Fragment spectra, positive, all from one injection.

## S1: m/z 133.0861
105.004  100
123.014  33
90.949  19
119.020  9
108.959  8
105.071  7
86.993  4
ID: Ion formula probably C6H13O3+. Some main peaks are unassigned, so the spectrum may be mixed. It comes off at 4.8 min.

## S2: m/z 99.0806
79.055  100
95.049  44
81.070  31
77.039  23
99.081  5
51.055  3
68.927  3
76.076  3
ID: Ion C6H11O+, likely [M+H]+ of C6H10O; structure open. It comes off at 4.8 min.

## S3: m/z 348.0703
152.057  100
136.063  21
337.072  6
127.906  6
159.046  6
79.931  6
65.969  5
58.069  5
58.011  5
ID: Ion C10H15N5O7P+, likely [M+H]+ of C10H14N5O7P; structure open. Confidence 0.74. It comes off at 4.8 min.
Annotated peaks: 152.057 C5H6N5O+ (loss of C5H9O6P)
Chance of each structure for C10H14N5O7P [M+H]+: 0.30 2'-Deoxyguanosine 5'-monophosphate, Nc1nc(O)c2ncn(C3CC(O)C(COP(=O)(O)O)O3)c2n1 | 0.70 none of these

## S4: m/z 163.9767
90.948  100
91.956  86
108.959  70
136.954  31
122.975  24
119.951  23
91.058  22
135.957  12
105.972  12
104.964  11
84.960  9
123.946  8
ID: Likely inorganic or metal-containing ion. Confidence 0.80. It comes off at 4.8 min.

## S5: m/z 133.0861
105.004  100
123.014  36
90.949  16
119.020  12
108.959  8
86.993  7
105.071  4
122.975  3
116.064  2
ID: Ion formula probably C6H13O3+. Some main peaks are unassigned, so the spectrum may be mixed. It comes off at 4.9 min.

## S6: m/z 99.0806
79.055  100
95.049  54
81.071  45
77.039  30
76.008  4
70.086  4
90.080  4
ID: Ion C6H11O+, likely [M+H]+ of C6H10O; structure open. It comes off at 4.9 min.

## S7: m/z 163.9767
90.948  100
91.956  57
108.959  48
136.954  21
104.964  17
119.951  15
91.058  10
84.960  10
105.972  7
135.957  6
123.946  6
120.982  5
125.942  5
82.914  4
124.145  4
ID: Likely inorganic or metal-containing ion. Confidence 0.80. It comes off at 4.9 min.

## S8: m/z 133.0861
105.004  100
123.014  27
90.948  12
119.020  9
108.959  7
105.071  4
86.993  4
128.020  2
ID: Ion formula probably C6H13O3+. Some main peaks are unassigned, so the spectrum may be mixed. It comes off at 4.9 min.

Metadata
Acquired on: Thermo Fusion
Material: metabolite standards
Run type: standard
Title: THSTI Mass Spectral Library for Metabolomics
